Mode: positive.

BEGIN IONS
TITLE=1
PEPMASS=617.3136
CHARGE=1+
70.0654 362 C4H8N+
72.0809 281 C4H10N+
84.0447 43 C4H6NO+
84.0808 290 C5H10N+
86.0965 999 C5H12N+
102.0548 151 C4H8NO2+
107.8485 31
109.0166 36
109.0286 34
110.0715 57 C5H8N3+
129.1021 316
130.0501 32
130.0861 57 C6H12NO2+
133.0606 65 C4H9N2O3+
147.1130 156 C6H15N2O2+
181.0971 34
183.1127 40 C9H15N2O2+
197.1285 50 C10H17N2O2+
201.1233 60 C9H17N2O3+
215.1397 237 C10H19N2O3+
217.1180 43 C9H17N2O4+
228.1340 37
231.0970 43 C9H15N2O5+
243.1347 244
245.0767 68 C9H13N2O6+
260.1956 55
265.7027 36
372.1783 79
END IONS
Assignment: Tentative composition C26H45N6O11+. This ion alone may not settle the call. Confidence 0.69. RT = 2.0 min

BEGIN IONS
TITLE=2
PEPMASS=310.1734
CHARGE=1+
70.0655 116 C4H8N+
72.0810 86 C4H10N+
84.0444 63 C4H6NO+
84.0810 139 C5H10N+
86.0965 168 C5H12N+
88.0393 20
93.8827 14
110.0713 94 C5H8N3+
116.0699 16
120.0810 36 C8H10N+
129.1023 66
130.0863 69 C6H12NO2+
136.0760 117 C8H10NO+
147.1127 56 C6H15N2O2+
154.0842 107 C6H13NNaO2+
169.0964 17
197.0898 600 C7H14N2NaO3+
211.1053 137 C8H16N2NaO3+ loss of C5H9NO
264.1688 20
310.1734 999 C13H25N3NaO4+ precursor
END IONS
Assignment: Likely formula C13H25N3O4 ([M+Na]+, ion C13H25N3NaO4+). Confidence 0.90. RT = 2.0 min.
Possible structures for C13H25N3O4 [M+Na]+ (probability): Ile-Gly-Val, CCC(C)C(N)C(=O)NCC(=O)NC(C(=O)O)C(C)C, p=0.13; not listed, p=0.87

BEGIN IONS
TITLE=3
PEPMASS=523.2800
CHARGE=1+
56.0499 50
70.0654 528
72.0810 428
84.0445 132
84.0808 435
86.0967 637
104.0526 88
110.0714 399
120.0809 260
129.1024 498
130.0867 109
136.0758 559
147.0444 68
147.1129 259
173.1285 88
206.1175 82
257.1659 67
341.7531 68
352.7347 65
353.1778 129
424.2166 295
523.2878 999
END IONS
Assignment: Small ions: 173.1285 C8H17N2O2+, 147.1129 C6H15N2O2+, 136.0758 C8H10NO+, 130.0867 C6H12NO2+, 120.0809 C8H10N+, 110.0714 C5H8N3+, 86.0967 C5H12N+, 84.0808 C5H10N+, 84.0445 C4H6NO+, 72.0810 C4H10N+, 70.0654 C4H8N+, 56.0499 C3H6N+. Commonly read as 136.0758 (tyrosine immonium), 120.0809 (phenylalanine immonium), 110.0714 (histidine immonium), though other structures fit. RT = 2.0 min

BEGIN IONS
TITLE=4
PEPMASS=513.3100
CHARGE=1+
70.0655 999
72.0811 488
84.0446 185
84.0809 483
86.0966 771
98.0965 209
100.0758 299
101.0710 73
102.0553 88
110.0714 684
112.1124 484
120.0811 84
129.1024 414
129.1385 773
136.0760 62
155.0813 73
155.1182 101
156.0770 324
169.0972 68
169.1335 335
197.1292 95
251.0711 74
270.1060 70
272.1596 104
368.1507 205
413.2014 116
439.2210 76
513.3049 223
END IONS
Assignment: Small ions: 169.1335 C9H17N2O+, 169.0972 C8H13N2O2+, 156.0770 C6H10N3O2+, 155.1182 C8H15N2O+, 155.0813 C7H11N2O2+, 136.0760 C8H10NO+, 129.1385 C7H17N2+, 120.0811 C8H10N+, 112.1124 C7H14N+, 110.0714 C5H8N3+, 102.0553 C4H8NO2+, 101.0710 C4H9N2O+, 100.0758 C5H10NO+, 98.0965 C6H12N+, 86.0966 C5H12N+, 84.0809 C5H10N+, 84.0446 C4H6NO+, 72.0811 C4H10N+, 70.0655 C4H8N+. Commonly read as 110.0714 (histidine immonium), 86.0966 (leucine or isoleucine immonium), 84.0809 (lysine or pipecolate immonium), though other structures fit. Formula candidates: C25H45N4O5S+ (97% of fragment height). RT = 2.1 min

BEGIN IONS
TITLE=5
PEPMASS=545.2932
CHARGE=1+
70.0655 269 C4H8N+
72.0811 327 C4H10N+
84.0446 110 C4H6NO+
84.0810 129 C5H10N+
86.0965 999 C5H12N+
87.0554 65 C3H7N2O+
88.0395 35
101.0711 75 C4H9N2O+
102.0552 36
110.0714 114 C5H8N3+
129.1021 148
130.0863 78 C6H12NO2+
133.0608 181 C4H9N2O3+
136.0755 31
143.1178 71 C7H15N2O+
147.1125 72 C6H15N2O2+
157.1337 125 C8H17N2O+
159.0770 36
171.1132 31
183.1131 84 C9H15N2O2+
185.1284 78 C9H17N2O2+
200.1397 115 C9H18N3O2+
201.1239 153 C9H17N2O3+
228.1349 99 C10H18N3O3+
229.1186 477 C10H17N2O4+
246.1447 65 C10H20N3O4+
300.1549 280 C13H22N3O5+
385.2446 41
END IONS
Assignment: Likely formula C23H40N6O9 ([M+H]+, ion C23H41N6O9+). A better scan would help confirm this. Confidence 0.82. RT = 2.1 min

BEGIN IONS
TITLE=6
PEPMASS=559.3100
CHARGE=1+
70.0654 301 C4H8N+
72.0810 838 C4H10N+
84.0444 261 C4H6NO+
84.0810 140 C5H10N+
86.0965 999 C5H12N+
102.0550 160 C4H8NO2+
129.0657 93 C5H9N2O2+
129.1024 166
130.0863 99 C6H12NO2+
140.0685 87
143.1179 233 C7H15N2O+
147.1127 141 C6H15N2O2+
155.0815 68 C7H11N2O2+
157.1337 108 C8H17N2O+
171.1130 206 C8H15N2O2+
185.1288 66 C9H17N2O2+
187.0719 156
187.1078 107 C8H15N2O3+
201.0870 89 C8H13N2O4+
203.1394 68 C9H19N2O3+
240.0988 72
258.1082 130 C10H16N3O5+
286.1404 260 C12H20N3O5+
300.1550 87 C13H22N3O5+
314.1703 65 C14H24N3O5+
329.1821 60 C14H25N4O5+
357.1769 122 C15H25N4O6+
371.1928 76 C16H27N4O6+
END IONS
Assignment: Tentative composition C24H43N6O9+. Confidence 0.69. RT = 2.1 min

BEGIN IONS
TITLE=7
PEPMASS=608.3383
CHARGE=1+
56.0499 31 C3H6N+
60.0449 23 C2H6NO+
70.0655 160 C4H8N+
72.0810 138 C4H10N+
84.0444 47 C4H6NO+
84.0810 81 C5H10N+
86.0966 257 C5H12N+
101.0714 39 C4H9N2O+
102.0552 32 C4H8NO2+
104.0529 111
110.0714 128 C5H8N3+
120.0804 30 C8H10N+
129.1024 34
130.0866 23 C6H12NO2+
136.0757 99 C8H10NO+
147.1134 26 C6H15N2O2+
186.0867 29 C7H12N3O3+
201.1247 29 C12H18NaO+
214.0471 23
268.1270 27 C10H19N3NaO4+
321.1909 31
367.1957 216 C15H28N4NaO5+
420.2587 191
466.2643 247
491.2949 104 C22H40N6NaO5+
537.3009 317 C23H42N6NaO7+ loss of C3H5NO
538.3052 42
608.3386 999 C26H47N7NaO8+ precursor
END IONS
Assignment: Tentative composition C26H47N7NaO8+. Confidence 0.71. RT = 2.1 min

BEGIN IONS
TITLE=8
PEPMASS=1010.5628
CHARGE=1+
70.0655 999 C4H8N+
72.0812 35
84.0809 50 C5H10N+
86.0966 230 C5H12N+
91.9256 46
101.0711 54 C4H9N2O+
115.0870 71 C5H11N2O+
127.0862 42 C6H11N2O+
129.1025 146
141.1024 227 C7H13N2O+
155.0816 147 C7H11N2O2+
157.0973 114 C7H13N2O2+
167.0815 218 C8H11N2O2+
169.0973 389 C8H13N2O2+
185.0922 68 C8H13N2O3+
186.1240 142 C8H16N3O2+
209.0923 65 C10H13N2O3+
212.1027 36
226.1187 59 C10H16N3O3+
237.0875 33
242.1505 48 C11H20N3O3+
257.1609 68 C11H21N4O3+
258.1442 105 C11H20N3O4+
280.1646 117
283.1414 118 C13H15N8+
572.3425 35
994.3770 36
1001.9684 34
END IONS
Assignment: Likely formula C44H75N13O14 ([M+H]+, ion C44H76N13O14+). Confidence 0.90. RT = 2.1 min

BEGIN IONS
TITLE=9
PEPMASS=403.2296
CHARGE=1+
60.0561 52
70.0655 282 C4H8N+
72.0811 599 C4H10N+
74.0603 54 C3H8NO+
84.0446 104 C4H6NO+
84.0810 167 C5H10N+
86.0965 999 C5H12N+
102.0550 77 C4H8NO2+
110.0714 191 C5H8N3+
115.0868 51 C5H11N2O+
116.0707 87 C5H10NO2+
120.0812 101 C8H10N+
129.1023 113
130.0863 72 C6H12NO2+
136.0759 84 C8H10NO+
143.1179 90 C7H15N2O+
147.1129 81 C6H15N2O2+
156.1139 48 C7H14N3O+
158.0925 68 C6H12N3O2+
159.1129 59 C7H15N2O2+
173.1284 86 C8H17N2O2+
175.1191 391 C6H15N4O2+
183.1130 51 C9H15N2O2+
187.1073 52 C8H15N2O3+
187.1443 64 C9H19N2O2+
201.1234 214 C9H17N2O3+
288.2030 470 C12H26N5O3+
403.2304 246 C16H31N6O6+ precursor
END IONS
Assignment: Likely formula C16H30N6O6 ([M+H]+, ion C16H31N6O6+). Class: Polypeptides. Confidence 0.88. RT = 2.1 min.
Possible structures for C16H30N6O6 [M+H]+ (probability): Asp-Ile-Arg, CCC(C)C(NC(=O)C(N)CC(=O)O)C(=O)NC(CCCN=C(N)N)C(=O)O, p=0.07; aspartylleucylarginine, CC(C)CC(NC(=O)C(N)CC(=O)O)C(=O)NC(CCCN=C(N)N)C(=O)O, p=0.03; not listed, p=0.90

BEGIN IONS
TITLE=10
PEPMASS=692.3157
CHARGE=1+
70.0653 208 C4H8N+
72.0812 50 C4H10N+
84.0448 49 C4H6NO+
86.0964 83 C5H12N+
110.0717 48 C5H8N3+
120.0811 81 C8H10N+
129.1017 53
130.0866 48 C6H12NO2+
132.0534 165 C5H7N3Na+
136.0763 56 C8H10NO+
138.0547 54 C7H8NO2+
216.8649 52
260.1118 73 C10H15N5NaO2+
271.0800 362 C11H12N4NaO3+
282.3064 52
288.1094 52
317.1335 229
318.1293 72
328.1298 66
345.1292 58
363.1382 583
378.3288 48
416.2023 423
462.2076 616
463.2158 42
547.2418 80 C22H36N8NaO5S+
593.2473 598 C23H38N8NaO7S+ loss of C5H9NO
692.3177 999 C28H47N9NaO8S+ precursor
END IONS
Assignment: Tentative composition C28H47N9NaO8S+. Confidence 0.62. RT = 2.1 min

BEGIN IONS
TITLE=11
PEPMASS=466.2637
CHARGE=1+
70.0655 727 C4H8N+
72.0811 440 C4H10N+
74.0606 49 C3H8NO+
84.0446 100 C4H6NO+
84.0809 137 C5H10N+
86.0965 388 C5H12N+
101.0712 46 C4H9N2O+
110.0714 570 C5H8N3+
120.0808 369 C8H10N+
129.1024 145
130.0868 90 C6H12NO2+
136.0756 188 C8H10NO+
171.1132 79 C8H15N2O2+
199.1086 93
203.1033 42
209.1398 220 C10H17N4O+
217.1342 128 C13H17N2O+
221.1137 46 C8H17N2O5+
237.1349 209 C11H17N4O2+
245.1296 71
250.1537 42
263.1039 42
296.1582 227 C12H23N3NaO4+
318.1673 42 C16H25NNaO4+
349.2202 143 C16H30N4NaO3+
367.1966 318
395.2267 248 C17H32N4NaO5+ loss of C3H5NO
466.2657 999 C20H37N5NaO6+ precursor
END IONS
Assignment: Likely formula C20H37N5O6 ([M+Na]+, ion C20H37N5NaO6+). Confidence 0.72. RT = 2.0 min

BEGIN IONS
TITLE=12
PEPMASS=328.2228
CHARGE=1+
69.0702 20
70.0655 999 C4H8N+
72.0811 229 C4H10N+
74.0605 21
84.0445 105 C4H6NO+
84.0809 139 C5H10N+
86.0965 336 C5H12N+
98.0601 20
102.0551 31
110.0714 154 C5H8N3+
116.0709 23
120.0809 53 C8H10N+
126.0552 23
129.1022 55
130.0866 34
147.1129 24
156.0775 27
169.1336 94 C9H17N2O+
183.1494 84 C10H19N2O+
197.1288 89 C10H17N2O2+
211.1438 43 C11H19N2O2+
215.1393 411 C10H19N2O3+
229.1550 707 C11H21N2O3+ loss of C5H9NO
230.1579 43
328.2233 92 C16H30N3O4+ precursor
END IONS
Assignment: Tentatively CCC(C)C(NC(=O)C1CCCN1C(=O)C(N)C(C)C)C(=O)O or a related isomer (C16H29N3O4, [M+H]+). Confidence 0.52. RT = 2.1 min.
Possible structures for C16H29N3O4 [M+H]+ (probability): CCC(C)C(NC(=O)C1CCCN1C(=O)C(N)C(C)C)C(=O)O, p=0.32; Diprotin B, CC(C)CC(NC(=O)C1CCCN1C(=O)C(N)C(C)C)C(=O)O, p=0.21; Ile-Pro-Val, CCC(C)C(N)C(=O)N1CCCC1C(=O)NC(C(=O)O)C(C)C, p=0.04; not listed, p=0.43

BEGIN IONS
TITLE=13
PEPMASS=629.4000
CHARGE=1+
70.0656 477 C4H8N+
72.0810 999 C4H10N+
84.0810 93 C5H10N+
86.0965 492 C5H12N+
110.0717 66 C5H8N3+
129.1024 381
130.0865 225 C6H12NO2+
136.0760 65 C8H10NO+
147.1128 342 C6H15N2O2+
214.1185 305 C9H16N3O3+
305.7842 65
317.2164 138
317.2518 67
412.8661 65
466.7344 55
629.3931 91 C28H53N8O8+ precursor
END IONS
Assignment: Likely formula C28H52N8O8 ([M+H]+, ion C28H53N8O8+). Confidence 0.76. RT = 2.0 min

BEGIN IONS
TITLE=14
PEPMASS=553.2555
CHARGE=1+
70.0655 60 C4H8N+
72.0811 136 C4H10N+
84.0446 50 C4H6NO+
84.0809 24
86.0965 75 C5H12N+
101.0713 45 C4H9N2O+
104.0530 23
110.0714 999 C5H8N3+
120.0809 52 C8H10N+
124.0868 42 C6H10N3+
129.1024 48
136.0761 78 C8H10NO+
155.0929 247 C6H11N4O+
186.0872 105 C7H12N3O3+
209.1035 23
221.1038 69 C10H13N4O2+
240.1344 24
248.1143 55 C11H14N5O2+
249.0986 191 C11H13N4O3+
266.1249 237 C11H16N5O3+
268.1296 24
285.1548 107
288.1094 97
305.1358 71
323.1462 63
394.2201 69 C17H28N7O4+
422.2141 119 C18H28N7O5+
454.2305 86
END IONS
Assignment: Tentative composition C23H37N8O6S+. Confidence 0.83. RT = 2.0 min

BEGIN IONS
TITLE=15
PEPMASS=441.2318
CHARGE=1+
70.0655 240 C4H8N+
72.0811 168 C4H10N+
84.0444 54 C4H6NO+
84.0809 114 C5H10N+
86.0965 252 C5H12N+
88.0393 24 C3H6NO2+
110.0713 122 C5H8N3+
116.0707 54 C5H10NO2+
120.0809 100 C8H10N+
129.1022 108
136.0761 122 C8H10NO+
147.0439 70 C9H7O2+
147.1128 24
173.1285 47 C8H17N2O2+
185.0535 54 C5H10N2NaO4+
199.0687 56 C6H12N2NaO4+
204.1018 50 C12H14NO2+
206.1174 28 C12H16NO2+
211.0693 99 C7H12N2NaO4+
229.0798 331 C7H14N2NaO5+
282.1420 63 C11H21N3NaO4+
284.1219 83 C10H19N3NaO5+
298.1370 96 C11H21N3NaO5+
310.1372 27 C12H21N3NaO5+
328.1477 598 C12H23N3NaO6+
329.1503 60
397.2063 25 C16H30N4NaO6+ loss of C2H4O
441.2319 999 C18H34N4NaO7+ precursor
END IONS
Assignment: Tentative composition C18H34N4NaO7+. Confidence 0.51. RT = 2.1 min

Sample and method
Organism: Mus musculus
MS platform: Q Exactive
Preparation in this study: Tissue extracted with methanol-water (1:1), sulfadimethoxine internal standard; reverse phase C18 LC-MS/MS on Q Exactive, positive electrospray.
Extract: methanol-water (1:1)
Material: caecum
Method: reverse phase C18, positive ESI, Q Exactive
Title: ABX 3D Mouse Plates 1-16
Keywords: 3DMouse
Accession: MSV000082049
